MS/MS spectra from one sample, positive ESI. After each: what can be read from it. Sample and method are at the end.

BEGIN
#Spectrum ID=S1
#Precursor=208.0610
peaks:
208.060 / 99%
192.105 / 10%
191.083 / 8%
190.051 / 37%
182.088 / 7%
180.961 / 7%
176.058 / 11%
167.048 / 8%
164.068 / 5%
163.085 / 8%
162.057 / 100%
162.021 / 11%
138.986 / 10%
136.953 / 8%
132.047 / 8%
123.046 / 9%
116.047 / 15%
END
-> Likely formula C10H9NO4 ([M+H]+, ion C10H10NO4+). Retention time: 2.9 min.

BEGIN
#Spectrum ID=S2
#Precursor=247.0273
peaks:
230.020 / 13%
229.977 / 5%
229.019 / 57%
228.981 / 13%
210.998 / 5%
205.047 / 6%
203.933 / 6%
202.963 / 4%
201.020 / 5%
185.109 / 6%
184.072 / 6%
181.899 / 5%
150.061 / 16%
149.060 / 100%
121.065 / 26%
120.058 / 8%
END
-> Tentative composition C9H11O6S+. This ion alone may not settle the call. Retention time: 3.0 min.
Peaks:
- 121.065 C8H9O+ (CH2O5S lost)
- 149.060 C9H9O2+ (H2O4S lost)
- 201.020 C8H9O4S+ (CH2O2 lost)

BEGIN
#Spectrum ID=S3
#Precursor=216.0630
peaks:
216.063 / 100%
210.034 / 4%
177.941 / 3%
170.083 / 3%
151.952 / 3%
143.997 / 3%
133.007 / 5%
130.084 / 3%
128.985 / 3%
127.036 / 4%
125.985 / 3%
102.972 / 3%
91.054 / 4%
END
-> Ion formula C10H11NNaO3+; adduct and structure open. This ion alone may not settle the call. Retention time: 3.1 min.

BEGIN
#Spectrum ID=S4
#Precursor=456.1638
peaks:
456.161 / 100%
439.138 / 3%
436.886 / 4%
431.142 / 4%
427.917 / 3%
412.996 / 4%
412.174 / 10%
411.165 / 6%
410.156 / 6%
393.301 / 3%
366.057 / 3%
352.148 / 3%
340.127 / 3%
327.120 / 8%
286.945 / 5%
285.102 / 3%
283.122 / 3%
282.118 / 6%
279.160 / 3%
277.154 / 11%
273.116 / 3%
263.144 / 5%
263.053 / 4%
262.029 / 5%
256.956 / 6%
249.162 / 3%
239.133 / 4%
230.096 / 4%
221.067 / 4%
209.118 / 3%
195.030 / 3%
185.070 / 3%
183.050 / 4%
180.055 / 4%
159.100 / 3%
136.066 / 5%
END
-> Tentative composition C20H22N7O6+. A better scan would help confirm this. Retention time: 3.1 min.
Peaks:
- 180.055 C11H6N3+
- 209.118 C12H17O3+
- 221.067 C9H9N4O3+
- 327.120 C15H15N6O3+ (C5H7NO3 lost)
- 410.156 C19H20N7O4+ (CH2O2 lost)
- 412.174 C19H22N7O4+ (CO2 lost)
- 439.138 C20H19N6O6+ (NH3 lost)
- 456.161 C20H22N7O6+ (precursor)

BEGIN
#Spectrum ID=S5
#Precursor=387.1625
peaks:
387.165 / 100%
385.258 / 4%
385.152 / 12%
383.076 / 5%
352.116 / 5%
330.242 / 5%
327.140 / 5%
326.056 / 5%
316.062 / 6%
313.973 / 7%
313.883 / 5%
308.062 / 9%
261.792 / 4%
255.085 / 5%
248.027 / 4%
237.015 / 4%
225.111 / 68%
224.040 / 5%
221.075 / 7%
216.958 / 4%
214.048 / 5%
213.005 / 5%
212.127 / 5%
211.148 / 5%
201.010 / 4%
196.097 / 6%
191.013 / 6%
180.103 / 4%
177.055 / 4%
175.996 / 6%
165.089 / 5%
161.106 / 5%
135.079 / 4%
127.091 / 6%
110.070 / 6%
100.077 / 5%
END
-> Precursor loses C6H10O5 to 225.111. Retention time: 3.4 min.

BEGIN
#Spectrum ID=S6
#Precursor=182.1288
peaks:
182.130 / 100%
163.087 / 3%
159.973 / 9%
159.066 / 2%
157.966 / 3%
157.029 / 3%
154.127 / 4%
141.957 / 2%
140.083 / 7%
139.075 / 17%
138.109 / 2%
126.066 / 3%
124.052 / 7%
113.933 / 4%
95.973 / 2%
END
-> Tentative composition C9H16N3O+. This spectrum alone may not be enough to confirm it. Retention time: 3.7 min.

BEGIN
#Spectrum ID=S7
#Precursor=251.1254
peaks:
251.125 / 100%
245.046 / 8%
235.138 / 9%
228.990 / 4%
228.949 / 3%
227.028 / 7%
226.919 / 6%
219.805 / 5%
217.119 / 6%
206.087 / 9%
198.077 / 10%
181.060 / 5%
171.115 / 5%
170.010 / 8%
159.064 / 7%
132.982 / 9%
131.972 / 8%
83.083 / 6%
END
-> Tentative composition C12H20NaO4+. This ion alone may not settle the call. Retention time: 3.8 min.

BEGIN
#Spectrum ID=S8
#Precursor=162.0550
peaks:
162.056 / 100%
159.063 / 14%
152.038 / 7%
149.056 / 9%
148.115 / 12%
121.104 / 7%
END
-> Tentative composition C9H8NO2+. Retention time: 3.8 min.

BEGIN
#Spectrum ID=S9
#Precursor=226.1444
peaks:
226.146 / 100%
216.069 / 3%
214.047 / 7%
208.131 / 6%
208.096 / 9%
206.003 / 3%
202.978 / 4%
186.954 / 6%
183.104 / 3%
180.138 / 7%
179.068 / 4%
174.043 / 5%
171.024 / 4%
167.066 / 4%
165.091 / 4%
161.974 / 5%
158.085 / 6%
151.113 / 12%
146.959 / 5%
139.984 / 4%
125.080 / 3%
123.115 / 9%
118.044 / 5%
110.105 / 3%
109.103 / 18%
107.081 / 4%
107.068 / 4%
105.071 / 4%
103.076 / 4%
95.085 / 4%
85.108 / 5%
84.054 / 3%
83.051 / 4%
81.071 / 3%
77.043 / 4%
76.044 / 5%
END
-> Ion formula C12H20NO3+; adduct and structure open. Retention time: 3.9 min.

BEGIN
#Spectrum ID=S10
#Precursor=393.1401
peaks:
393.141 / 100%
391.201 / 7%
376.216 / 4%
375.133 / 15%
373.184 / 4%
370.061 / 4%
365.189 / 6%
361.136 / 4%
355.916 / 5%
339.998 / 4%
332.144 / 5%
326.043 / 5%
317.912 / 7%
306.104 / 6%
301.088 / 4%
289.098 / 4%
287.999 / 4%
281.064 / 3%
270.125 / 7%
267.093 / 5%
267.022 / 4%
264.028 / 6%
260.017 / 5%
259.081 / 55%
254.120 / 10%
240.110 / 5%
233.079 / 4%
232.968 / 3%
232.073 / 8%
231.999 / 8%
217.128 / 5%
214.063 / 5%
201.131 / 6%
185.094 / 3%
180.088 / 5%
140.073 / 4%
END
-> Tentative composition C17H21N4O7+. Class: Pteridines and derivatives. Retention time: 3.9 min.
Possible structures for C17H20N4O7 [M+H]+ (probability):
- Cc1cc2nc3c(=O)[nH]c(=O)nc-3n(CC(O)C(O)C(O)CO)c2cc1CO, p=0.29
- Riboflavol, Cc1cc2nc3c(=O)n(O)c(=O)nc-3n(CC(O)C(O)C(O)CO)c2cc1C, p=0.05
- COc1cc2c(cc1C)nc1c(=O)[nH]c(=O)nc-1n2CC(O)C(O)C(O)CO, p=0.04
- none of these, p=0.62
Peaks:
- 232.073 C11H10N3O3+ (C6H11NO4 lost)
- 267.093 C7H15N4O7+ (C10H6 lost)
- 270.125 C15H16N3O2+ (C2H5NO5 lost)
- 375.133 C17H19N4O6+ (H2O lost)
- 393.141 C17H21N4O7+ (precursor)

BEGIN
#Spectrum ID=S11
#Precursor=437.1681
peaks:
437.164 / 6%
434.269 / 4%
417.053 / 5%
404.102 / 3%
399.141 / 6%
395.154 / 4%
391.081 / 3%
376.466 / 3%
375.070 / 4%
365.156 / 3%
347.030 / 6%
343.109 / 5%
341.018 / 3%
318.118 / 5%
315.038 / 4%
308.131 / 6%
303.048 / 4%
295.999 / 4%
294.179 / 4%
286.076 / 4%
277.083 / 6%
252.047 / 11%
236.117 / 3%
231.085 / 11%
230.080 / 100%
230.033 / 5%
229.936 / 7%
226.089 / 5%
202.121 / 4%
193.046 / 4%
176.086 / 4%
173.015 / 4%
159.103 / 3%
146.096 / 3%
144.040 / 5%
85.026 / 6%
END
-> [2M+Na]+ of C11H13NO3, probably Phenylpropionylglycine, O=C(O)CNC(=O)CCc1ccccc1. Class: Carboxylic acids and derivatives. This ion alone may not settle the call. Retention time: 3.9 min.
Peaks:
- 85.026 C2H6NaO2+
- 202.121 C11H17NNaO+
- 252.047 C9H11NNaO6+ (C13H15N lost)
- 437.164 C22H26N2NaO6+ (precursor)

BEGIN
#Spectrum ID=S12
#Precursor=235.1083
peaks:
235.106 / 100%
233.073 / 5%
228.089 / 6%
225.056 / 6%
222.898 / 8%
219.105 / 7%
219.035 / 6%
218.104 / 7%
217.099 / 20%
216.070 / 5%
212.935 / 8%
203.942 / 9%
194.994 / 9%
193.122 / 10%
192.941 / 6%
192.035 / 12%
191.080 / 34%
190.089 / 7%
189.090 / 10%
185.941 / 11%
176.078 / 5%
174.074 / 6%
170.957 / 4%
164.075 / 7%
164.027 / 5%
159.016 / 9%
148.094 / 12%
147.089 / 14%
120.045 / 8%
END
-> Likely formula C12H14N2O3 ([M+H]+, ion C12H15N2O3+). Retention time: 4.0 min.

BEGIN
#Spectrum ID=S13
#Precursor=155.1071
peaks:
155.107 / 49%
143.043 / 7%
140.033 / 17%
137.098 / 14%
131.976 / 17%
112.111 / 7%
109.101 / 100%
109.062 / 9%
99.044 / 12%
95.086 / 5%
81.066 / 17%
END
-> Precursor loses CH2O2 to 109.101, C4H8 to 99.044. Candidate ion formulas, none certain: C9H15O2+ (score 0.91, explains 39%). The first would be C9H14O2 as [M+H]+. Under C9H15O2+: fragments: 109.101 C8H13+, 99.044 C5H7O2+, 95.086 C7H11+. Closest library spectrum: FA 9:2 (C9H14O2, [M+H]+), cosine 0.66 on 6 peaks; too weak to name it. Retention time: 4.0 min.

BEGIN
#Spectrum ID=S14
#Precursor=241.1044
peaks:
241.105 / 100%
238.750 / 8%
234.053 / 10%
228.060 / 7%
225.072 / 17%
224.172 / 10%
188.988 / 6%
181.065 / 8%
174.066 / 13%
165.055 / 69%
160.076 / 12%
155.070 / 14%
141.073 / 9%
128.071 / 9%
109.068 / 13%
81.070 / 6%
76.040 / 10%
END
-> Not annotated. Retention time: 4.0 min.

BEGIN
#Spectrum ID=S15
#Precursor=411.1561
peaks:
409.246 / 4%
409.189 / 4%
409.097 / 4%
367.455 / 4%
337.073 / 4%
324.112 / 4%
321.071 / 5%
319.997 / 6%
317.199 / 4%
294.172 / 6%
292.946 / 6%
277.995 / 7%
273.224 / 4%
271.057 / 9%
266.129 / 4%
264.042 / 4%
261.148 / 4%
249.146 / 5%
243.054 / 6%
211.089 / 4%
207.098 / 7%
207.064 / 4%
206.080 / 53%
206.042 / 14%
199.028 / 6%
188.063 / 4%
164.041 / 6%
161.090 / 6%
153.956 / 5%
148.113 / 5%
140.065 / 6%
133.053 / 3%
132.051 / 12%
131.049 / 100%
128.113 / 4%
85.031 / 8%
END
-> Tentative composition C22H23N2O6+. This ion alone may not settle the call. Retention time: 4.2 min.
Peaks:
- 131.049 C9H7O+
- 148.113 C10H14N+
- 206.080 C11H12NO3+
- 207.098 C7H15N2O5+

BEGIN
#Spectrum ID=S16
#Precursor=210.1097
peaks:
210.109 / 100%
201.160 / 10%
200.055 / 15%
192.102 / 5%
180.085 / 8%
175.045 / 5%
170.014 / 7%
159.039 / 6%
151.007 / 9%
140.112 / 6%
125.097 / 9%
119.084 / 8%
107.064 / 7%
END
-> Ion formula C9H17NNaO3+; adduct and structure open. This ion alone may not settle the call. Retention time: 4.4 min.

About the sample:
Organism: Mus musculus
MS platform: Bruker impact HD (Q-TOF)
Preparation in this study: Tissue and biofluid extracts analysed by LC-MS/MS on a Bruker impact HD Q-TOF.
Time: embryonic day 17.5
Material: urine
Treatment: poly(I:C) (maternal immune stimulation)
Title: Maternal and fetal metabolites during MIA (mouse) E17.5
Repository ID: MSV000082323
